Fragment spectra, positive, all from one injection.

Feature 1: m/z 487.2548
m/z 70.066 (I=31) (C4H8N+)
m/z 86.097 (I=62) (C5H12N+)
m/z 116.071 (I=100) (C5H10NO2+)
m/z 120.081 (I=4) (C8H10N+)
m/z 229.155 (I=15) (C11H21N2O3+)
m/z 231.113 (I=6) (C13H15N2O2+)
Interpretation: Best ion formula, uncertain: C25H35N4O6+. Estimated probability 0.66. Retention time: 7.6 min.
Candidates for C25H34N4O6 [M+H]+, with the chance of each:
0.14 CC(C)CC(NC(=O)C(Cc1ccccc1)NC(=O)C1CCC(=O)N1)C(=O)N1CCCC1C(=O)O (in silico)
0.86 other

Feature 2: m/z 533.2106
m/z 70.066 (I=55) (C4H8N+)
m/z 146.027 (I=20) (C5H8NO2S+)
m/z 229.065 (I=11)
m/z 229.155 (I=100) (C11H21N2O3+)
m/z 277.068 (I=10)
Interpretation: Best ion formula, uncertain: C22H37N4O7S2+. Estimated probability 0.80. Retention time: 7.6 min.

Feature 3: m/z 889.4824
m/z 70.066 (I=100) (C4H8N+)
m/z 127.087 (I=14) (C6H11N2O+)
m/z 136.076 (I=21) (C8H10NO+)
m/z 155.082 (I=31) (C7H11N2O2+)
m/z 217.134 (I=36) (C13H17N2O+)
m/z 229.155 (I=86) (C11H21N2O3+)
m/z 235.144 (I=18) (C13H19N2O2+)
m/z 245.129 (I=16) (C14H17N2O2+)
m/z 286.176 (I=20) (C13H24N3O4+)
m/z 383.229 (I=41)
Interpretation: Tentatively CCC(C)C(NC(=O)C1CCCN1C(=O)CNC(=O)C1CCCN1C(=O)C(Cc1ccccc1)NC(=O)C1CCCN1C(=O)C(Cc1ccc(O)cc1)NC(=O)C(N)C(C)C)C(=O)O or a related isomer (C46H64N8O10, [M+H]+). Likely class: Carboxylic acids and derivatives. Estimated probability 0.52. Retention time: 6.9 min.
Candidates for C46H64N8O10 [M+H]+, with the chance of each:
0.23 CCC(C)C(NC(=O)C1CCCN1C(=O)CNC(=O)C1CCCN1C(=O)C(Cc1ccccc1)NC(=O)C1CCCN1C(=O)C(Cc1ccc(O)cc1)NC(=O)C(N)C(C)C)C(=O)O
0.03 CCC(C)C(NC(=O)C1CCCN1C(=O)CNC(=O)C1CCCN1C(=O)C(Cc1ccccc1)NC(=O)C1CCCN1C(=O)C(NC(=O)C(N)Cc1ccc(O)cc1)C(C)C)C(=O)O (in silico)
0.74 other

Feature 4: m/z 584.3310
m/z 69.070 (I=5) (C5H9+)
m/z 70.066 (I=6) (C4H8N+)
m/z 72.081 (I=5) (C4H10N+)
m/z 84.045 (I=8) (C4H6NO+)
m/z 86.097 (I=100) (C5H12N+)
m/z 102.055 (I=25) (C4H8NO2+)
m/z 197.129 (I=28) (C10H17N2O2+)
m/z 225.123 (I=11) (C11H17N2O3+)
m/z 231.170 (I=9) (C11H23N2O3+)
m/z 354.166 (I=14) (C16H24N3O6+)
Interpretation: Likely formula C27H45N5O9 ([M+H]+, ion C27H46N5O9+). Estimated probability 0.85. Retention time: 7.4 min.
Candidates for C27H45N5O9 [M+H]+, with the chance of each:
0.15 CCC(C)C(NC(=O)C1CCC(=O)N1)C(=O)NC(CCC(=O)O)C(=O)NC(C(=O)NC(C(=O)O)C(C)C)C(C)CC (in silico)
0.85 other

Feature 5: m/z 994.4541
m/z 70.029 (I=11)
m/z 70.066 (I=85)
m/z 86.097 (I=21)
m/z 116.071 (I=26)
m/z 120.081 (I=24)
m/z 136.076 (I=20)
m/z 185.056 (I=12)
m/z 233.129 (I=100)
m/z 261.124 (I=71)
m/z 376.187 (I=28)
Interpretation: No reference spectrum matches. No confident formula. Low-mass fragments fit 136.076 C8H10NO+, 120.081 C8H10N+, 116.071 C5H10NO2+, 86.097 C5H12N+, 70.066 C4H8N+, 70.029 C3H4NO+. Possible markers: 136.076 (tyrosine immonium), 120.081 (phenylalanine immonium), 86.097 (leucine or isoleucine immonium). Retention time: 7.0 min.

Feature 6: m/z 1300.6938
m/z 70.066 (I=100) (C4H8N+)
m/z 136.076 (I=25) (C8H10NO+)
m/z 155.082 (I=54) (C7H11N2O2+)
m/z 173.129 (I=40) (C8H17N2O2+)
m/z 183.149 (I=56) (C10H19N2O+)
m/z 201.124 (I=54) (C9H17N2O3+)
m/z 217.134 (I=25) (C13H17N2O+)
m/z 230.113 (I=37) (C9H16N3O4+)
m/z 300.192 (I=21) (C14H26N3O4+)
m/z 337.224 (I=36)
Interpretation: Best ion formula, uncertain: C64H94N13O16+. Estimated probability 0.59. Retention time: 7.0 min.

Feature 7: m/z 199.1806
m/z 69.070 (I=11) (C5H9+)
m/z 86.097 (I=38) (C5H12N+)
m/z 106.992 (I=7)
m/z 116.972 (I=9)
m/z 125.003 (I=8)
m/z 154.159 (I=100) (C10H20N+ loss of CH3NO)
m/z 157.975 (I=17)
m/z 158.002 (I=9)
m/z 175.985 (I=21)
m/z 199.181 (I=37) (precursor)
Interpretation: Best ion formula, uncertain: C11H23N2O+. Possibly formed in the source. Estimated probability 0.76. Retention time: 7.2 min.

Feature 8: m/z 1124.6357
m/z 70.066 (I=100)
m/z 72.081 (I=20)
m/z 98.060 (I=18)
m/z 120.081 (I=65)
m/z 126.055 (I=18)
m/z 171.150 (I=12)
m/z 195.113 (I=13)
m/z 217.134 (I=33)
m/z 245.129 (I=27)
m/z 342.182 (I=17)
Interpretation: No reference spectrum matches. No confident formula. Low-mass fragments fit 171.150 C9H19N2O+, 126.055 C6H8NO2+, 120.081 C8H10N+, 98.060 C5H8NO+, 72.081 C4H10N+, 70.066 C4H8N+. Possible markers: 120.081 (phenylalanine immonium), 70.066 (proline immonium). Retention time: 6.9 min.

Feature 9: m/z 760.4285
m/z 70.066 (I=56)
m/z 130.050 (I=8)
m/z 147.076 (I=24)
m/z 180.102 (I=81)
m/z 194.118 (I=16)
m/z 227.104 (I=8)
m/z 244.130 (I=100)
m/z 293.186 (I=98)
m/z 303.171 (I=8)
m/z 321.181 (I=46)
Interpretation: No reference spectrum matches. No confident formula. Low-mass fragments fit 147.076 C5H11N2O3+, 130.050 C5H8NO3+, 70.066 C4H8N+. Possible markers: 70.066 (proline immonium). Retention time: 7.3 min.

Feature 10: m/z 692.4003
m/z 70.066 (I=74) (C4H8N+)
m/z 72.081 (I=80) (C4H10N+)
m/z 86.097 (I=64) (C5H12N+)
m/z 127.087 (I=24) (C6H11N2O+)
m/z 155.082 (I=32) (C7H11N2O2+)
m/z 181.097 (I=12) (C9H13N2O2+)
m/z 209.092 (I=10) (C10H13N2O3+)
m/z 215.139 (I=100) (C10H19N2O3+)
m/z 272.161 (I=34) (C12H22N3O4+)
m/z 280.166 (I=11) (C14H22N3O3+)
Interpretation: Likely formula C33H53N7O9 ([M+H]+, ion C33H54N7O9+). Estimated probability 0.74. Retention time: 7.0 min.
Candidates, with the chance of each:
0.11 CC(C)CC(NC(=O)C(NC(=O)C1CCCN1C(=O)C1CCC(=O)N1)C(C)C)C(=O)NCC(=O)N1CCCC1C(=O)NC(C(=O)O)C(C)C as [M+H]+ (in silico)
0.03 CC(C)CC(NC(=O)C(NC(=O)C1CCCN1C(=O)C(N)CCC(=O)O)C(C)C)C(=O)NCC(=O)N1CCCC1C(=O)NC(C(=O)O)C(C)C as [M+H-H2O]+
0.03 CCC(C)C(NC(=O)C(NC(=O)C1CCCN1C(=O)C1CCC(=O)N1)C(C)C)C(=O)NCC(=O)N1CCCC1C(=O)NC(C(=O)O)C(C)C as [M+H]+ (in silico)
0.83 other

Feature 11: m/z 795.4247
m/z 70.066 (I=53) (C4H8N+)
m/z 86.097 (I=95) (C5H12N+)
m/z 102.055 (I=20) (C4H8NO2+)
m/z 133.061 (I=9) (C4H9N2O3+)
m/z 197.129 (I=23) (C10H17N2O2+)
m/z 213.087 (I=11) (C9H13N2O4+)
m/z 225.124 (I=10) (C11H17N2O3+)
m/z 230.114 (I=100) (C9H16N3O4+)
m/z 354.166 (I=14) (C16H24N3O6+)
m/z 467.251 (I=12)
Interpretation: Likely formula C36H58N8O12 ([M+H]+, ion C36H59N8O12+). Estimated probability 0.89. Retention time: 6.9 min.

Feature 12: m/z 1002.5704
m/z 70.066 (I=99) (C4H8N+)
m/z 86.097 (I=22) (C5H12N+)
m/z 136.076 (I=39) (C8H10NO+)
m/z 155.082 (I=43) (C7H11N2O2+)
m/z 185.165 (I=26) (C10H21N2O+)
m/z 217.134 (I=30) (C13H17N2O+)
m/z 229.155 (I=100) (C11H21N2O3+)
m/z 245.128 (I=22) (C14H17N2O2+)
m/z 286.176 (I=22) (C13H24N3O4+)
m/z 383.228 (I=37)
Interpretation: Likely formula C52H75N9O11 ([M+H]+, ion C52H76N9O11+). Estimated probability 0.77. Retention time: 7.2 min.

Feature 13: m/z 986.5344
m/z 70.066 (I=100) (C4H8N+)
m/z 136.076 (I=18) (C8H10NO+)
m/z 155.082 (I=51) (C7H11N2O2+)
m/z 183.149 (I=63) (C10H19N2O+)
m/z 217.134 (I=40) (C13H17N2O+)
m/z 235.145 (I=17) (C13H19N2O2+)
m/z 252.135 (I=17) (C12H18N3O3+)
m/z 263.139 (I=15) (C14H19N2O3+)
m/z 337.224 (I=31) (C17H29N4O3+)
m/z 365.219 (I=22)
Interpretation: Tentatively CCC(C)C(NC(=O)C1CCCN1C(=O)CNC(=O)C1CCCN1C(=O)C(Cc1ccccc1)NC(=O)C1CCCN1C(=O)C(Cc1ccc(O)cc1)NC(=O)C(N)C(C)C)C(=O)N1CCCC1C(=O)O or a related isomer (C51H71N9O11, [M+H]+). Estimated probability 0.52. Retention time: 7.0 min.
Candidates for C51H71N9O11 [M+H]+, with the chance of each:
0.35 CCC(C)C(NC(=O)C1CCCN1C(=O)CNC(=O)C1CCCN1C(=O)C(Cc1ccccc1)NC(=O)C1CCCN1C(=O)C(Cc1ccc(O)cc1)NC(=O)C(N)C(C)C)C(=O)N1CCCC1C(=O)O
0.65 other

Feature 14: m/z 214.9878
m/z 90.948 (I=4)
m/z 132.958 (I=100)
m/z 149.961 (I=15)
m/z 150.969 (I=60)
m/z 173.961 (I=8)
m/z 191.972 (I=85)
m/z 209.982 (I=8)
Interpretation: Likely inorganic or metal-containing ion. Estimated probability 0.80. Retention time: 7.3 min.

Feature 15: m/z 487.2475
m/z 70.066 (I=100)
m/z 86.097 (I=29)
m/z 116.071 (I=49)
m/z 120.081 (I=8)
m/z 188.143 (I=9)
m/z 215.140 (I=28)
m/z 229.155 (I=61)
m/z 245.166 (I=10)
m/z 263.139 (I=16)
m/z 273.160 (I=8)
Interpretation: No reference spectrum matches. Tentative formulas, best first: C23H39N2O7S+ (90% of fragment height). Assuming C23H39N2O7S+: fragment formulas: 273.160 C16H21N2O2+, 263.139 C14H19N2O3+, 245.166 C15H21N2O+, 229.155 C11H21N2O3+, 215.140 C10H19N2O3+, 188.143 C13H18N+, 120.081 C8H10N+, 116.071 C5H10NO2+, 86.097 C5H12N+, 70.066 C4H8N+. Retention time: 7.8 min.

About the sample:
Sample origin: Bacteroides thetaiotaomicron
Acquired on: Q Exactive
Study design: Bacteroides thetaiotaomicron was cultured anaerobically in PSB medium enriched with extracts of burger ingredients. Cultures and uninoculated ingredient-medium references were sampled at 0 h and 72 h to see how the gut bacterium transforms food compounds.
Time: 0 h
Medium: PSB
Treatment: Mayonnaise extract
Extract: C18 SPE, methanol-water (1:1)
Method: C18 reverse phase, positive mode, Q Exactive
Strain: VPI-5482
Dataset: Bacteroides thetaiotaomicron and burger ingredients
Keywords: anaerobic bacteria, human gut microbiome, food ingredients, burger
